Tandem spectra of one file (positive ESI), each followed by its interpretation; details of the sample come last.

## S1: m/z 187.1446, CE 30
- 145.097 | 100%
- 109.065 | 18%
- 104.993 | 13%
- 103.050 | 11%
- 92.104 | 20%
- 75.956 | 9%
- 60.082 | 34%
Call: Ion formula probably C9H19N2O2+. This scan alone may not settle the call. Confidence 0.86. The spectrum may be mixed. Retention 102 s.
Assigned peaks: 60.082: C3H10N+; 103.050: C3H7N2O2+; 109.065: C7H9O+; 145.097: C6H13N2O2+

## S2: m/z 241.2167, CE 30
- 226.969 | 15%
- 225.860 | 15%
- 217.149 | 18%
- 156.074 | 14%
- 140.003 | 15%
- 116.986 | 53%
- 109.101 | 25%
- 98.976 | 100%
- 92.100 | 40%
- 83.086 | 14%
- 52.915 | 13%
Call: Low-mass fragments fit 109.101 C8H13+, 83.086 C6H11+. The spectrum may be mixed. Retention 104 s.

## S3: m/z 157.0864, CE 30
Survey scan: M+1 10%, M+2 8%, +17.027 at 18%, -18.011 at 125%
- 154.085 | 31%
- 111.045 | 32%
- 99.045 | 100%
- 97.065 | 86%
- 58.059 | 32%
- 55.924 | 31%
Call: Ion formula probably C8H13O3+. Confidence 0.85. Retention 104 s.
Ranked candidates for C8H12O3 [M+H]+: 0.09 3-methyl-5-(2-oxopropyl)oxolan-2-one, CC(=O)CC1CC(C)C(=O)O1; 0.05 4-(2-methoxyethenylidene)-2,2-dimethyl-1,3-dioxolane, COC=C=C1COC(C)(C)O1; 0.86 something else
Assigned peaks: 97.065: C6H9O+; 99.045: C5H7O2+; 111.045: C6H7O2+

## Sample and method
Organism or sample type: Homo sapiens
Instrument: Thermo Q Exactive Orbitrap
Extract: methanol
Method: positive ion mode, C18 reversed phase
Strain: A375
Material: melanoma cells
Sample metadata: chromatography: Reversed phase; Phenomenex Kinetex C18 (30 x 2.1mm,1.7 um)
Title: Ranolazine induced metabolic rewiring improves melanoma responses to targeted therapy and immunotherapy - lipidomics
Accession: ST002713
